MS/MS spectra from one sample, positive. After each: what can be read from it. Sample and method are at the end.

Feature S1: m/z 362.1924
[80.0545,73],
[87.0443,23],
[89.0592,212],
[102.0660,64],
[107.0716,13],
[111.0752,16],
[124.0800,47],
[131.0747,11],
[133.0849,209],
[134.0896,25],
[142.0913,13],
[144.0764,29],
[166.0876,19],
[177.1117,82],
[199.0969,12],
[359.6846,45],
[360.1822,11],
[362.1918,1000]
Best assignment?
Low-mass fragments fit 89.0592 C4H9O2+, 87.0443 C4H7O2+. Ranked ion formulas (unconfirmed): C15H28N3O7+ (53% of fragment height). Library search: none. RT 152 s.

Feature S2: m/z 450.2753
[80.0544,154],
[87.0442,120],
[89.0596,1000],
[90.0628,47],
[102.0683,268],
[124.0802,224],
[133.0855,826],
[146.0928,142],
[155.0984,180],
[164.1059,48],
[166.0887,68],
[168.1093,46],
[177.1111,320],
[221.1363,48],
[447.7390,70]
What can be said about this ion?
Low-mass fragments fit 89.0596 C4H9O2+, 87.0442 C4H7O2+. No formula scored well. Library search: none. RT 159 s.

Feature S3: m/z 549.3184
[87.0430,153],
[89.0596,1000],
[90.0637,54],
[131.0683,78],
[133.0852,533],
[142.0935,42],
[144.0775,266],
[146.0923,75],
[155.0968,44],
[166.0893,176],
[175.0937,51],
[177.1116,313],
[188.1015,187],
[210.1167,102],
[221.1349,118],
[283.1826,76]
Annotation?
Low-mass fragments fit 89.0596 C4H9O2+, 87.0430 C4H7O2+. No formula scored well. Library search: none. RT 163 s.

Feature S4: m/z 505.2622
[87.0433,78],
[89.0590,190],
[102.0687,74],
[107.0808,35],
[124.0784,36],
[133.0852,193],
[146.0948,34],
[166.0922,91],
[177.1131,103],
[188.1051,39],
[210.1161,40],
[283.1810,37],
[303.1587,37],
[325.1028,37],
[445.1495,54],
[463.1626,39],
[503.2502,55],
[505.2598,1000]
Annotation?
Low-mass fragments fit 107.0808 C3H11N2O2+, 89.0590 C4H9O2+, 87.0433 C4H7O2+. No formula scored well. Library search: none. RT 164 s.

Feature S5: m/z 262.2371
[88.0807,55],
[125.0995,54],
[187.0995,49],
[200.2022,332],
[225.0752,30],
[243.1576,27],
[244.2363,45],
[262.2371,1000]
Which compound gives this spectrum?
The ion is C14H32NO3+. This scan alone may not settle the call. RT 165 s.

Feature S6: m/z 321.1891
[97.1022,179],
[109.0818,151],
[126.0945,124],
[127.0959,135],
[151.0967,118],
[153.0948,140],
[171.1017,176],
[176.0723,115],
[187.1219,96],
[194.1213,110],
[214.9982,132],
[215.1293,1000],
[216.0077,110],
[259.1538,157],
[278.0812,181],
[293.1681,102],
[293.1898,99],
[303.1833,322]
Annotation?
Low-mass fragments fit 171.1017 C9H15O3+. No formula scored well. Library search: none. RT 166 s.

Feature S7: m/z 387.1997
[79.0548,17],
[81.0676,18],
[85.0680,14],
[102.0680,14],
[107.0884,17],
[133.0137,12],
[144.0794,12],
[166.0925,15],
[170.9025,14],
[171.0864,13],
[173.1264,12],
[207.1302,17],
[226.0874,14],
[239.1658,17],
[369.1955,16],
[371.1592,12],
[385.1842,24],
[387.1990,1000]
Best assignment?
The ion is C17H32NaO8+. Another ion of the same compound would help confirm this. RT 166 s.

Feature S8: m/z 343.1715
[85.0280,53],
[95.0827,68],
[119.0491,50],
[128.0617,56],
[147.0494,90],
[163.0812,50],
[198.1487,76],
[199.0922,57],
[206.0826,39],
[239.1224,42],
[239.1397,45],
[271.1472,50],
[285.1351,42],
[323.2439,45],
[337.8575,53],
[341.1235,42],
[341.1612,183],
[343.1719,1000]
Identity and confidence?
Tentative composition C15H28NaO7+. Another ion of the same compound would help confirm this. RT 167 s.

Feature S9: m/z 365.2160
[83.0849,54] (C6H11+),
[97.1018,138] (C7H13+),
[102.0695,43],
[125.0974,94],
[133.0860,109] (C6H13O3+),
[167.1005,41],
[171.1007,52] (C9H15O3+),
[200.1329,52],
[215.1278,1000] (C11H19O4+),
[216.1319,246],
[263.1430,45],
[347.2095,200],
[347.8433,46],
[348.2217,93]
Annotation?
Likely formula C17H32O8 ([M+H]+, ion C17H33O8+). This scan alone may not settle the call. (p = 0.92). RT 168 s.
Candidates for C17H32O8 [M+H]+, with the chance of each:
O=C(O)CCCCCCCC(=O)OCCOCCOCCOCCO (in silico): 0.18
bis[2-(2-hydroxyethoxy)ethyl] nonanedioate, O=C(CCCCCCCC(=O)OCCOCCO)OCCOCCO: 0.03
other: 0.79

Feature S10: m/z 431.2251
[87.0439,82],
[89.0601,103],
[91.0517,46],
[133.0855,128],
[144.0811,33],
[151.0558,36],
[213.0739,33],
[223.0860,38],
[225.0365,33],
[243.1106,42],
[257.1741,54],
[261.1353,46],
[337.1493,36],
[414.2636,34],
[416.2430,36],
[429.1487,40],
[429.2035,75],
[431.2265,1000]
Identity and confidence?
Tentative composition C19H36NaO9+. Another ion of the same compound would help confirm this. RT 171 s.

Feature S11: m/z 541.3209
[89.0593,174] (C4H9O2+),
[125.0950,59] (C8H13O+),
[133.0851,183] (C6H13O3+),
[177.1105,59],
[197.1171,53] (C11H17O3+),
[215.1276,1000] (C11H19O4+),
[216.1311,97],
[259.1543,179] (C13H23O5+),
[303.1800,218] (C15H27O6+),
[347.2039,109] (C17H31O7+),
[391.2286,56],
[523.3120,200] (C25H47O11+)
Identity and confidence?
Tentative composition C25H49O12+. (p = 0.71). RT 172 s.
Candidates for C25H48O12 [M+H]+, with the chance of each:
O=C(O)CCCCCCCC(=O)OCCOCCOCCOCCOCCOCCOCCOCCO (in silico): 0.17
other: 0.83

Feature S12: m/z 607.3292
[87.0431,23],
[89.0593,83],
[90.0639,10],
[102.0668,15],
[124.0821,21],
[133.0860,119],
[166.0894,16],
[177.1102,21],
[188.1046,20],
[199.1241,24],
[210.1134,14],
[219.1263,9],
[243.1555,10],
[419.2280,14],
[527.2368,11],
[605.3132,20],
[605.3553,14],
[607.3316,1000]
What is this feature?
Low-mass fragments fit 133.0860 C6H13O3+, 89.0593 C4H9O2+, 87.0431 C4H7O2+. No formula scored well. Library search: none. RT 174 s.

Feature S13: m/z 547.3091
[80.0545,33],
[89.0593,66] (C4H9O2+),
[102.0677,47],
[109.1014,21] (C8H13+),
[124.0805,20],
[133.0845,91],
[144.0795,22],
[166.0939,28],
[177.1080,23],
[188.1031,32],
[199.1324,231] (C11H19O3+),
[349.1893,22],
[375.2004,27] (C18H31O8+),
[393.2009,24],
[544.2538,21],
[544.3120,65],
[545.3020,33],
[547.3076,1000] (C27H47O11+ precursor)
Annotation?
Tentative composition C27H47O11+. This scan alone may not settle the call. (p = 0.79). RT 177 s.

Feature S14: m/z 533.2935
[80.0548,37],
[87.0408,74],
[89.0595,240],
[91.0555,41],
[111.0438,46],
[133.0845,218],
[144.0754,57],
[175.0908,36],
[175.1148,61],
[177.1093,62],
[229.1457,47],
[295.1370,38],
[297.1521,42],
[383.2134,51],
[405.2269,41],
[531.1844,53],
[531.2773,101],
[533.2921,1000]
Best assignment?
Low-mass fragments fit 89.0595 C4H9O2+. No formula scored well. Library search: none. RT 179 s.

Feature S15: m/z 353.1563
[93.0669,47],
[124.0892,48],
[131.0846,40] (C10H11+),
[141.0725,75],
[142.0774,75] (C11H10+•),
[151.1122,134] (C10H15O+),
[175.1147,67],
[181.9907,41],
[220.0354,42],
[222.0252,43],
[233.1141,128] (C12H18NaO3+),
[235.1310,238],
[293.1348,234] (C14H22NaO5+),
[294.1412,69],
[295.1436,54],
[333.1501,57],
[351.1723,69],
[353.1572,1000] (C16H26NaO7+ precursor)
What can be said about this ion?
Tentative composition C16H26NaO7+. (p = 0.83). RT 181 s.

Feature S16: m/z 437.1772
[89.0596,86] (C4H9O2+),
[105.0700,87] (C8H9+),
[115.0561,119],
[119.0860,135] (C9H11+),
[130.0655,81],
[133.0872,111],
[135.1153,96],
[143.1063,300] (C8H15O2+),
[175.1077,116],
[195.1373,83] (C12H19O2+),
[199.1379,90],
[235.1303,139] (C12H20NaO3+),
[317.1339,95] (C16H22NaO5+),
[319.1500,80] (C16H24NaO5+),
[377.1552,522] (C18H26NaO7+),
[378.1607,70],
[379.1731,267],
[437.1786,1000] (C20H30NaO9+ precursor)
What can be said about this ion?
Tentative composition C20H30NaO9+. (p = 0.82). RT 182 s.

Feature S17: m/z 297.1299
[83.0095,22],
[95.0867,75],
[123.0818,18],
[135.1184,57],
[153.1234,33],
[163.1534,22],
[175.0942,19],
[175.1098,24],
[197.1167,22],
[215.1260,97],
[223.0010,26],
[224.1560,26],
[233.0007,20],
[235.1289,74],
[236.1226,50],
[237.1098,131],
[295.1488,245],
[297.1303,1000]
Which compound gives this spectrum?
The ion is C13H22NaO6+. This scan alone may not settle the call. RT 184 s.

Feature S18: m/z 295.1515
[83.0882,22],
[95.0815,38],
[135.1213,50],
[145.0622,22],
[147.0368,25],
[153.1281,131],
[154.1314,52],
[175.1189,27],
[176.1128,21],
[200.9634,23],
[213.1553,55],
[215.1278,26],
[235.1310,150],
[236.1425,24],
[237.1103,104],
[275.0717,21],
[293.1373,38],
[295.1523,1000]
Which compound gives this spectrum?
Likely formula C14H24O5 ([M+Na]+, ion C14H24NaO5+). RT 185 s.

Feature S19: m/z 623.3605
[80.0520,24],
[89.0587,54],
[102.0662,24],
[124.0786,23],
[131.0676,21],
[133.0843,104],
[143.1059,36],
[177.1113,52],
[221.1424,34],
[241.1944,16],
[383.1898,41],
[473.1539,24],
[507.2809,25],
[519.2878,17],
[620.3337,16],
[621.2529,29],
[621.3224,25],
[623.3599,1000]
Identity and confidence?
Low-mass fragments fit 89.0587 C4H9O2+. No formula scored well. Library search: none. RT 185 s.

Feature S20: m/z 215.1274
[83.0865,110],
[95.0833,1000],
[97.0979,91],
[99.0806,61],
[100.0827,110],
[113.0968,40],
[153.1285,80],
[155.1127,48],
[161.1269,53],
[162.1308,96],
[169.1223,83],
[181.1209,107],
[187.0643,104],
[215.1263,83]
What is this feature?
Tentative composition C11H19O4+. This scan alone may not settle the call. Some main peaks are unassigned, so the spectrum may be mixed. RT 185 s.

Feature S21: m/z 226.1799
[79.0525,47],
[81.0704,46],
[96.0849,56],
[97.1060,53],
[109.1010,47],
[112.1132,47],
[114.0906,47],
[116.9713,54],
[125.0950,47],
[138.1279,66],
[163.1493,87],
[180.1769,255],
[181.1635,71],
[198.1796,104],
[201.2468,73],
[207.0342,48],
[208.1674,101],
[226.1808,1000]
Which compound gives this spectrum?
The ion is C13H24NO2+. RT 186 s.

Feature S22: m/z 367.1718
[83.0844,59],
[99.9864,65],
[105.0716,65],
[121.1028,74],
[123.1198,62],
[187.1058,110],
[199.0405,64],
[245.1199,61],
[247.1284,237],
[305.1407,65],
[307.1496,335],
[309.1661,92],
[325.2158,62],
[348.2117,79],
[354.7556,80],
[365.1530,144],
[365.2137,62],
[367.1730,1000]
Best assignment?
Tentative composition C17H28NaO7+. This scan alone may not settle the call. RT 188 s.

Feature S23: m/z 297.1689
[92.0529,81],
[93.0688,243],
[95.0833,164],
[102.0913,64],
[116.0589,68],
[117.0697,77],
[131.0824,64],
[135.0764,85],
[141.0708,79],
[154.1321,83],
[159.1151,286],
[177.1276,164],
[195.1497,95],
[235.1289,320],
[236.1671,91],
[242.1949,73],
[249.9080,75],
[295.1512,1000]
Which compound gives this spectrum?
Tentative composition C16H25O5+. RT 191 s.

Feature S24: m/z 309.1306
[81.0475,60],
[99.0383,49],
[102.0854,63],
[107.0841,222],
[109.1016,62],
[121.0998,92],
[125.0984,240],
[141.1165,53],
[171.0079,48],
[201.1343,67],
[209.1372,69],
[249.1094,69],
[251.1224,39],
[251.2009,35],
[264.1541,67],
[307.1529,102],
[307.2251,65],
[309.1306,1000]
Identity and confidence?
The ion is C14H22NaO6+. This scan alone may not settle the call. RT 193 s.

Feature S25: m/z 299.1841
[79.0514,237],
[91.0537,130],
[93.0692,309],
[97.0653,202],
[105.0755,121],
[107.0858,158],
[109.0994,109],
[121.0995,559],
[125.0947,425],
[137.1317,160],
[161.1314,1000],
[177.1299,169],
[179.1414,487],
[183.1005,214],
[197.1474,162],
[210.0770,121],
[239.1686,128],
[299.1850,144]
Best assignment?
Tentative composition C16H27O5+. RT 195 s.

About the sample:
Source: Homo sapiens
MS platform: maXis
Preparation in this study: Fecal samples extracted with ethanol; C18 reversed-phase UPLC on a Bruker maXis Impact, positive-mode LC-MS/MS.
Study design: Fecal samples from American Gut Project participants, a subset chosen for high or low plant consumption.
Extract: ethanol
Method: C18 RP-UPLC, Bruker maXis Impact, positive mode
Material: feces
Data set: AGP high/low plant consumption subset
